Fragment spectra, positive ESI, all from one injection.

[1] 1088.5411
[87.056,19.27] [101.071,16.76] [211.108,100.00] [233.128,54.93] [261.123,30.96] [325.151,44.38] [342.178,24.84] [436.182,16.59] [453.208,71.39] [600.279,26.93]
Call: Tentative composition C53H74N11O14+. RT = 3.7 min.
Peaks:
- 87.056: C3H7N2O+
- 101.071: C4H9N2O+
- 211.108: C10H15N2O3+
- 233.128: C13H17N2O2+
- 261.123: C14H17N2O3+
- 325.151: C14H21N4O5+
- 342.178: C14H24N5O5+

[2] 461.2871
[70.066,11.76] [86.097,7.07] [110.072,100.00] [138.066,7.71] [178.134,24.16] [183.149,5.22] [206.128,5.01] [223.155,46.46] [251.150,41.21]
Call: Fragments with one fitting formula: 138.066 C6H8N3O+, 110.072 C5H8N3+, 86.097 C5H12N+. Tentative formulas, best first: C23H37N6O4+, score 0.22. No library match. RT = 2.7 min

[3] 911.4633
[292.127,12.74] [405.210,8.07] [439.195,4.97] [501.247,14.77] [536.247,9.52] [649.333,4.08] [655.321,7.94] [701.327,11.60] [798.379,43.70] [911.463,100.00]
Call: [M+Na]+ of C46H64N8O10; a weak lead is CCC(C)C(NC(=O)C1CCCN1C(=O)CNC(=O)C1CCCN1C(=O)C(Cc1ccccc1)NC(=O)C1CCCN1C(=O)C(Cc1ccc(O)cc1)NC(=O)C(N)C(C)C)C(=O)O or something close to it. Likely class: Carboxylic acids and derivatives. RT = 3.1 min.
Candidates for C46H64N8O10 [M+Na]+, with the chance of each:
- CCC(C)C(NC(=O)C1CCCN1C(=O)CNC(=O)C1CCCN1C(=O)C(Cc1ccccc1)NC(=O)C1CCCN1C(=O)C(Cc1ccc(O)cc1)NC(=O)C(N)C(C)C)C(=O)O, p=0.55
- something else, p=0.45
Peaks:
- 292.127: C12H19N3NaO4+
- 798.379: C40H53N7NaO9+
- 911.463: C46H64N8NaO10+ (precursor)

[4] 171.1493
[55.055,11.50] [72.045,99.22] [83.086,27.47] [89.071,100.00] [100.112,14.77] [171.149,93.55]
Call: C9H19N2O+; most likely C9H18N2O as [M+H]+. No structure assigned. RT = 3.3 min.
Candidates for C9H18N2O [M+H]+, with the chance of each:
- 3-Cyclohexyl-1,1-dimethylurea, CN(C)C(=O)NC1CCCCC1, p=0.28
- something else, p=0.72
Peaks:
- 55.055: C4H7+
- 72.045: C3H6NO+ (C6H13N lost)
- 83.086: C6H11+ (C3H8N2O lost)
- 89.071: C3H9N2O+ (C6H10 lost)
- 100.112: C6H14N+ (C3H5NO lost)
- 171.149: C9H19N2O+ (precursor)

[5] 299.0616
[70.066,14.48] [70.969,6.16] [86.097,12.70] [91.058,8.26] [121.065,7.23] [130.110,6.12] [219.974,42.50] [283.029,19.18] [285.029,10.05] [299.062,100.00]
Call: Tentative composition C12H16N2O3PS+. A better scan would help confirm this. RT = 2.7 min.
Candidates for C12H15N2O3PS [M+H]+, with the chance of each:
- Quinalphos, CCOP(=S)(OCC)Oc1cnc2ccccc2n1, p=0.30
- something else, p=0.70
Peaks:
- 70.066: C4H8N+
- 86.097: C5H12N+
- 91.058: C4H11S+
- 299.062: C12H16N2O3PS+ (precursor)

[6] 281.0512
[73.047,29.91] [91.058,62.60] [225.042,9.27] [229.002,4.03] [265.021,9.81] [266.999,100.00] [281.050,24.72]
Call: Reads as siloxane background ion. RT = 3.7 min

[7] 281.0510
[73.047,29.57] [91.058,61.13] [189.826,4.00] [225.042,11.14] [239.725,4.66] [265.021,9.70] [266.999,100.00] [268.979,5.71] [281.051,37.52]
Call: Reads as siloxane background ion. RT = 3.8 min

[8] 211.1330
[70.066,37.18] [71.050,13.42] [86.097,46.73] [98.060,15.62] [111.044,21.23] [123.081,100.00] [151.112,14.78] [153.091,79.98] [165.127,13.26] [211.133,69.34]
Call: Mass differences fit CH2O2 to 165.127, C2H4O2 to 151.112. Fragments with one fitting formula: 151.112 C10H15O+, 123.081 C8H11O+, 111.044 C6H7O2+, 86.097 C5H12N+, 71.050 C4H7O+. Formula: undetermined. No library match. RT = 3.5 min

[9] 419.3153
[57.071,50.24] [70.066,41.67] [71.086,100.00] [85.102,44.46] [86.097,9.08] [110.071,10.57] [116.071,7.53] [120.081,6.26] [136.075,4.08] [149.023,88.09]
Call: Fragments with one fitting formula: 149.023 C8H5O3+, 120.081 C8H10N+, 116.071 C5H10NO2+, 110.071 C5H8N3+, 86.097 C5H12N+, 85.102 C6H13+. Formula: undetermined. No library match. RT = 3.1 min

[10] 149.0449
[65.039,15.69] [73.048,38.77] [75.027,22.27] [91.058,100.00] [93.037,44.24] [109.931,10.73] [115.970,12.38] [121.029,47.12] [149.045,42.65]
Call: Tentative composition C5H9O5+. A better scan would help confirm this. Much of the strong signal is not assigned to this ion. RT = 3.7 min

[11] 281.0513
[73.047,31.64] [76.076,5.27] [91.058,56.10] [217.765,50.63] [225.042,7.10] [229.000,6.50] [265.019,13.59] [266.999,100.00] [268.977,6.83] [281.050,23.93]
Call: Reads as siloxane background ion. RT = 3.5 min

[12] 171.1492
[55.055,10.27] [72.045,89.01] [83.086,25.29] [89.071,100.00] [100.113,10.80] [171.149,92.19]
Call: C9H19N2O+; most likely C9H18N2O as [M+H]+. No structure assigned. RT = 3.7 min.
Candidates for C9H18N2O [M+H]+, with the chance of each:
- 3-Cyclohexyl-1,1-dimethylurea, CN(C)C(=O)NC1CCCCC1, p=0.28
- something else, p=0.72
Peaks:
- 55.055: C4H7+
- 72.045: C3H6NO+ (C6H13N lost)
- 83.086: C6H11+ (C3H8N2O lost)
- 89.071: C3H9N2O+ (C6H10 lost)
- 100.113: C6H14N+ (C3H5NO lost)
- 171.149: C9H19N2O+ (precursor)

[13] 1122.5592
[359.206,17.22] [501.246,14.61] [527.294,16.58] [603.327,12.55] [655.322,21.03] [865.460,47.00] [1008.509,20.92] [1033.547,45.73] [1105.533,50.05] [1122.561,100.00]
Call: C55H77N11NaO13+; most likely C55H77N11O13 as [M+Na]+. No structure assigned. Another ion of the same compound would help confirm this. RT = 3.0 min.
Peaks:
- 1105.533: C55H74N10NaO13+ (NH3 lost)
- 1122.561: C55H77N11NaO13+ (precursor)

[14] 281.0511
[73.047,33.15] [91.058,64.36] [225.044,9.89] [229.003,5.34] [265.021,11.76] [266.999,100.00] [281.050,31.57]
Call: Reads as siloxane background ion. RT = 3.6 min

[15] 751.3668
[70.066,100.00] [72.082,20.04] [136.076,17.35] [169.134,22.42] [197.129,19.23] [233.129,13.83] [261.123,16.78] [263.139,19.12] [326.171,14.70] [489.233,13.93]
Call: [M+H]+ of C38H50N6O10; a weak lead is CC(C)C(NC(=O)C1CCCN1C(=O)C(N)Cc1ccc(O)cc1)C(=O)NC(CCC(=O)O)C(=O)N1CCCC1C(=O)NC(Cc1ccccc1)C(=O)O or something close to it. RT = 2.7 min.
Candidates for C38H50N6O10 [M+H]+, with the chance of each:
- CC(C)C(NC(=O)C1CCCN1C(=O)C(N)Cc1ccc(O)cc1)C(=O)NC(CCC(=O)O)C(=O)N1CCCC1C(=O)NC(Cc1ccccc1)C(=O)O, p=0.62
- something else, p=0.38
Peaks:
- 70.066: C4H8N+
- 72.082: C4H10N+
- 136.076: C8H10NO+
- 169.134: C9H17N2O+
- 197.129: C10H17N2O2+
- 233.129: C13H17N2O2+
- 261.123: C14H17N2O3+
- 263.139: C14H19N2O3+
- 326.171: C15H24N3O5+
- 489.233: C21H35N3O10+•

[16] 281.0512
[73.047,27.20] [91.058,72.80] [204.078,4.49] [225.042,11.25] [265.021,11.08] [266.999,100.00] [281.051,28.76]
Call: Reads as siloxane background ion. RT = 3.6 min

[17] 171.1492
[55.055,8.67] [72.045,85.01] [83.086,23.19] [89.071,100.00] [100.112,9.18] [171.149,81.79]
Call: C9H19N2O+; most likely C9H18N2O as [M+H]+. No structure assigned. RT = 3.6 min.
Candidates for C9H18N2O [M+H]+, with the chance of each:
- 3-Cyclohexyl-1,1-dimethylurea, CN(C)C(=O)NC1CCCCC1, p=0.28
- something else, p=0.72
Peaks:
- 55.055: C4H7+
- 72.045: C3H6NO+ (C6H13N lost)
- 83.086: C6H11+ (C3H8N2O lost)
- 89.071: C3H9N2O+ (C6H10 lost)
- 100.112: C6H14N+ (C3H5NO lost)
- 171.149: C9H19N2O+ (precursor)

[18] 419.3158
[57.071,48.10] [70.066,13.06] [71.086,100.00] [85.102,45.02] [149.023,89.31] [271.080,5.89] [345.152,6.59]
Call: Fragments with one fitting formula: 85.102 C6H13+, 70.066 C4H8N+. Formula: undetermined. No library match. RT = 3.8 min

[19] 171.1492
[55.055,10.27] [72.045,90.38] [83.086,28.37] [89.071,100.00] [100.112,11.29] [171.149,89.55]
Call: C9H19N2O+; most likely C9H18N2O as [M+H]+. No structure assigned. RT = 3.2 min.
Candidates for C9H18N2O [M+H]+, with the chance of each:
- 3-Cyclohexyl-1,1-dimethylurea, CN(C)C(=O)NC1CCCCC1, p=0.28
- something else, p=0.72
Peaks:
- 55.055: C4H7+
- 72.045: C3H6NO+ (C6H13N lost)
- 83.086: C6H11+ (C3H8N2O lost)
- 89.071: C3H9N2O+ (C6H10 lost)
- 100.112: C6H14N+ (C3H5NO lost)
- 171.149: C9H19N2O+ (precursor)

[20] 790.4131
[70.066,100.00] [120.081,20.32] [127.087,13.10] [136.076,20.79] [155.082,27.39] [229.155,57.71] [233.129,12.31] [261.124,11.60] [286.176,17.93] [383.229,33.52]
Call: [M+H]+ of C41H55N7O9; a weak lead is CCC(C)C(NC(=O)C1CCCN1C(=O)CNC(=O)C1CCCN1C(=O)C(Cc1ccccc1)NC(=O)C1CCCN1C(=O)C(N)Cc1ccc(O)cc1)C(=O)O or something close to it. RT = 3.0 min.
Candidates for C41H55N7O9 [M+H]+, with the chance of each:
- CCC(C)C(NC(=O)C1CCCN1C(=O)CNC(=O)C1CCCN1C(=O)C(Cc1ccccc1)NC(=O)C1CCCN1C(=O)C(N)Cc1ccc(O)cc1)C(=O)O, p=0.70
- CC(C)CC(NC(=O)C1CCCN1C(=O)CNC(=O)C1CCCN1C(=O)C(Cc1ccccc1)NC(=O)C1CCCN1C(=O)C(N)Cc1ccc(O)cc1)C(=O)O (in silico), p=0.03
- something else, p=0.27
Peaks:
- 70.066: C4H8N+
- 120.081: C8H10N+
- 127.087: C6H11N2O+
- 136.076: C8H10NO+
- 155.082: C7H11N2O2+
- 229.155: C11H21N2O3+
- 233.129: C13H17N2O2+
- 261.124: C14H17N2O3+
- 286.176: C13H24N3O4+

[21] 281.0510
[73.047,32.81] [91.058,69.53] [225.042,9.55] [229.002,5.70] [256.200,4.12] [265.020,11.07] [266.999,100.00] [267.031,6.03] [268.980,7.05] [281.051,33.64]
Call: Reads as siloxane background ion. RT = 3.3 min

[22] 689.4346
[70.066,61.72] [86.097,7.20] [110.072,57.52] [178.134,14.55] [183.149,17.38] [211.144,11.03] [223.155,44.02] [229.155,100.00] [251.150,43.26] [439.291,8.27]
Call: [M+H]+ of C34H56N8O7; a weak lead is CC(C)CC(NC(=O)C1CCCN1C(=O)C(CC(C)C)NC(=O)C1CCCN1C(=O)C(CC(C)C)NC(=O)C(N)Cc1cnc[nH]1)C(=O)O or something close to it. RT = 2.8 min.
Candidates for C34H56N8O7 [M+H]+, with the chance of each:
- CC(C)CC(NC(=O)C1CCCN1C(=O)C(CC(C)C)NC(=O)C1CCCN1C(=O)C(CC(C)C)NC(=O)C(N)Cc1cnc[nH]1)C(=O)O, p=0.31
- CC(C)CC(N)C(=O)NC(Cc1cnc[nH]1)C(=O)NC(CC(C)C)C(=O)N1CCCC1C(=O)NC(CC(C)C)C(=O)N1CCCC1C(=O)O, p=0.04
- something else, p=0.65
Peaks:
- 70.066: C4H8N+
- 86.097: C5H12N+
- 110.072: C5H8N3+
- 178.134: C10H16N3+
- 183.149: C10H19N2O+
- 211.144: C11H19N2O2+
- 229.155: C11H21N2O3+

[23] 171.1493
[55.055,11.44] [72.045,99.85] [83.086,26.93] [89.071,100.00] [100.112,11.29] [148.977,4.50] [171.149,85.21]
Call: C9H19N2O+; most likely C9H18N2O as [M+H]+. No structure assigned. RT = 3.5 min.
Candidates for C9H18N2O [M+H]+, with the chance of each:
- 3-Cyclohexyl-1,1-dimethylurea, CN(C)C(=O)NC1CCCCC1, p=0.28
- something else, p=0.72
Peaks:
- 55.055: C4H7+
- 72.045: C3H6NO+ (C6H13N lost)
- 83.086: C6H11+ (C3H8N2O lost)
- 89.071: C3H9N2O+ (C6H10 lost)
- 100.112: C6H14N+ (C3H5NO lost)
- 171.149: C9H19N2O+ (precursor)

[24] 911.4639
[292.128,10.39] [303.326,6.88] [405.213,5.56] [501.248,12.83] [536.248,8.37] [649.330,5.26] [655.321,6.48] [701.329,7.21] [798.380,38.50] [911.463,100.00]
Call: [M+Na]+ of C46H64N8O10; a weak lead is CCC(C)C(NC(=O)C1CCCN1C(=O)CNC(=O)C1CCCN1C(=O)C(Cc1ccccc1)NC(=O)C1CCCN1C(=O)C(Cc1ccc(O)cc1)NC(=O)C(N)C(C)C)C(=O)O or something close to it. Likely class: Carboxylic acids and derivatives. RT = 3.3 min.
Candidates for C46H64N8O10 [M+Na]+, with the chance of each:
- CCC(C)C(NC(=O)C1CCCN1C(=O)CNC(=O)C1CCCN1C(=O)C(Cc1ccccc1)NC(=O)C1CCCN1C(=O)C(Cc1ccc(O)cc1)NC(=O)C(N)C(C)C)C(=O)O, p=0.55
- something else, p=0.45
Peaks:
- 798.380: C40H53N7NaO9+
- 911.463: C46H64N8NaO10+ (precursor)

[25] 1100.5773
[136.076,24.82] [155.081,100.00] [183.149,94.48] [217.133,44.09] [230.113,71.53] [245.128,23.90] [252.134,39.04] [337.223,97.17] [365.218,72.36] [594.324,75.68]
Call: [M+H]+ of C55H77N11O13; a weak lead is CCC(C)C(NC(=O)C1CCCN1C(=O)CNC(=O)C1CCCN1C(=O)C(Cc1ccccc1)NC(=O)C1CCCN1C(=O)C(Cc1ccc(O)cc1)NC(=O)C(N)C(C)C)C(=O)N1CCCC1C(=O)NC(CC(N)=O)C(=O)O or something close to it. Likely class: Carboxylic acids and derivatives. RT = 2.9 min.
Candidates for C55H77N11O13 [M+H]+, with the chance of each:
- CCC(C)C(NC(=O)C1CCCN1C(=O)CNC(=O)C1CCCN1C(=O)C(Cc1ccccc1)NC(=O)C1CCCN1C(=O)C(Cc1ccc(O)cc1)NC(=O)C(N)C(C)C)C(=O)N1CCCC1C(=O)NC(CC(N)=O)C(=O)O, p=0.20
- something else, p=0.80
Peaks:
- 136.076: C8H10NO+
- 155.081: C7H11N2O2+
- 183.149: C10H19N2O+
- 217.133: C13H17N2O+
- 230.113: C9H16N3O4+
- 245.128: C14H17N2O2+
- 252.134: C12H18N3O3+

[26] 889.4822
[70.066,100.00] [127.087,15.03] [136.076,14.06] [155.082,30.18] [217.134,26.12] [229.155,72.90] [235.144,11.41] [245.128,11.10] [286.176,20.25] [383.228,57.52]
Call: [M+H]+ of C46H64N8O10; a weak lead is CCC(C)C(NC(=O)C1CCCN1C(=O)CNC(=O)C1CCCN1C(=O)C(Cc1ccccc1)NC(=O)C1CCCN1C(=O)C(Cc1ccc(O)cc1)NC(=O)C(N)C(C)C)C(=O)O or something close to it. RT = 3.3 min.
Candidates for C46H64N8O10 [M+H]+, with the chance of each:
- CCC(C)C(NC(=O)C1CCCN1C(=O)CNC(=O)C1CCCN1C(=O)C(Cc1ccccc1)NC(=O)C1CCCN1C(=O)C(Cc1ccc(O)cc1)NC(=O)C(N)C(C)C)C(=O)O, p=0.23
- CCC(C)C(NC(=O)C1CCCN1C(=O)CNC(=O)C1CCCN1C(=O)C(Cc1ccccc1)NC(=O)C1CCCN1C(=O)C(NC(=O)C(N)Cc1ccc(O)cc1)C(C)C)C(=O)O (in silico), p=0.03
- something else, p=0.74
Peaks:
- 70.066: C4H8N+
- 127.087: C6H11N2O+
- 136.076: C8H10NO+
- 155.082: C7H11N2O2+
- 217.134: C13H17N2O+
- 229.155: C11H21N2O3+
- 235.144: C13H19N2O2+
- 245.128: C14H17N2O2+
- 286.176: C13H24N3O4+

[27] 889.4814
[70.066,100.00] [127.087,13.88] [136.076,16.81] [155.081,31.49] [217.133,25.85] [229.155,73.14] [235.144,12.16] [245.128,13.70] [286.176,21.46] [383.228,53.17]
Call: [M+H]+ of C46H64N8O10; a weak lead is CCC(C)C(NC(=O)C1CCCN1C(=O)CNC(=O)C1CCCN1C(=O)C(Cc1ccccc1)NC(=O)C1CCCN1C(=O)C(Cc1ccc(O)cc1)NC(=O)C(N)C(C)C)C(=O)O or something close to it. RT = 3.1 min.
Candidates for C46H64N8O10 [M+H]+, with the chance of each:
- CCC(C)C(NC(=O)C1CCCN1C(=O)CNC(=O)C1CCCN1C(=O)C(Cc1ccccc1)NC(=O)C1CCCN1C(=O)C(Cc1ccc(O)cc1)NC(=O)C(N)C(C)C)C(=O)O, p=0.23
- CCC(C)C(NC(=O)C1CCCN1C(=O)CNC(=O)C1CCCN1C(=O)C(Cc1ccccc1)NC(=O)C1CCCN1C(=O)C(NC(=O)C(N)Cc1ccc(O)cc1)C(C)C)C(=O)O (in silico), p=0.03
- something else, p=0.74
Peaks:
- 70.066: C4H8N+
- 127.087: C6H11N2O+
- 136.076: C8H10NO+
- 155.081: C7H11N2O2+
- 217.133: C13H17N2O+
- 229.155: C11H21N2O3+
- 235.144: C13H19N2O2+
- 245.128: C14H17N2O2+
- 286.176: C13H24N3O4+

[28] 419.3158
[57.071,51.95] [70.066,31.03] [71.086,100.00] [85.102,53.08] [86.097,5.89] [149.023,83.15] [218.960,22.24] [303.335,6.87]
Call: Fragments with one fitting formula: 86.097 C5H12N+, 85.102 C6H13+, 70.066 C4H8N+. Formula: undetermined. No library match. RT = 3.5 min

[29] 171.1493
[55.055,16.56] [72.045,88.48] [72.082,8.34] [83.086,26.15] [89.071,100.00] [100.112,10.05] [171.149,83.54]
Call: C9H19N2O+; most likely C9H18N2O as [M+H]+. No structure assigned. RT = 2.8 min.
Candidates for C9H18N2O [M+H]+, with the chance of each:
- 3-Cyclohexyl-1,1-dimethylurea, CN(C)C(=O)NC1CCCCC1, p=0.28
- something else, p=0.72
Peaks:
- 55.055: C4H7+
- 72.045: C3H6NO+ (C6H13N lost)
- 72.082: C4H10N+ (C5H9NO lost)
- 83.086: C6H11+ (C3H8N2O lost)
- 89.071: C3H9N2O+ (C6H10 lost)
- 100.112: C6H14N+ (C3H5NO lost)
- 171.149: C9H19N2O+ (precursor)

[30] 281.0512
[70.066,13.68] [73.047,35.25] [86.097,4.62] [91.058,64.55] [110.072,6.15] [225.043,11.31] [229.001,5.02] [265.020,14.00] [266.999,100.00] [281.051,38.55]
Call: Reads as siloxane background ion. RT = 2.8 min

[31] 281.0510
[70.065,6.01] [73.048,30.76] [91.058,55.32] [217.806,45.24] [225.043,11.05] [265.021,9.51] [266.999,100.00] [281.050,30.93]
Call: Reads as siloxane background ion. RT = 3.1 min

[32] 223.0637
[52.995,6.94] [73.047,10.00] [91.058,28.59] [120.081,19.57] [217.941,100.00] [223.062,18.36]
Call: Reads as siloxane background ion. A better scan would help confirm this. RT = 3.6 min

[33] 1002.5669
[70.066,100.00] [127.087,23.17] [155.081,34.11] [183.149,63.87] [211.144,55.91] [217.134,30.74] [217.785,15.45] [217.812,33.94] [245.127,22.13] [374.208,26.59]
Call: Fragments with one fitting formula: 127.087 C6H11N2O+. Formula: undetermined. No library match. RT = 3.6 min

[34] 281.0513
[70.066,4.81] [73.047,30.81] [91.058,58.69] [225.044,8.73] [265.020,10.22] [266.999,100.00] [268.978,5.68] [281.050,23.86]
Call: Reads as siloxane background ion. RT = 3.4 min

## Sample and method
Listed for the study as a whole: Botrytis cinerea, Bacillus subtilis
Mass spectrometer: Q Exactive HF
Sample: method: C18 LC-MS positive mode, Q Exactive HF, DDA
Dataset: Botrytis-Bacillus - Interaction
